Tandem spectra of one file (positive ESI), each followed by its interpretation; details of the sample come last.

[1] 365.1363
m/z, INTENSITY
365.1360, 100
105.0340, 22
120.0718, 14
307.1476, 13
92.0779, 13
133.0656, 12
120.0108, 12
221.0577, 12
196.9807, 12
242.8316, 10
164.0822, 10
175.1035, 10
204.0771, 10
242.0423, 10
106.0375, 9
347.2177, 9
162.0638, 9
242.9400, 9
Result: Assigned ions: 221.0577 C13H10NaO2+, 133.0656 C9H9O+, 105.0340 C7H5O+. Best ion formula, uncertain: C20H22NaO5+. RT 7.1 min.

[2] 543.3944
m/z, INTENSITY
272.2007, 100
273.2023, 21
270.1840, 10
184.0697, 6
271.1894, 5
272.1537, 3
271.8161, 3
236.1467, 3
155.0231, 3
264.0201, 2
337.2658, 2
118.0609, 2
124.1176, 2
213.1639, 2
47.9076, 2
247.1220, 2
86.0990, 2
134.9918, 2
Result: Best ion formula, uncertain: C36H51N2O2+. Estimated probability 0.76. RT 6.3 min.

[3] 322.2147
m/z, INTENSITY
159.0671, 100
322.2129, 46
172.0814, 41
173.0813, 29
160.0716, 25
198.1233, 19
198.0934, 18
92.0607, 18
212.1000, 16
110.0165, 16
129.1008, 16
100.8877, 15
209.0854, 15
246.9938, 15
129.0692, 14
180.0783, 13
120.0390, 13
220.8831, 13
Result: Low-mass fragments fit 129.0692 C10H9+. RT 6.5 min.

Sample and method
Organism or sample type: Homo sapiens
Instrument: maXis
Sample: material: sputum; method: C18 reversed-phase, positive ESI, maXis qTOF
Title: Cross Sectional CF Sputum Samples
Tags: cystic fibrosis, sputum
Accession: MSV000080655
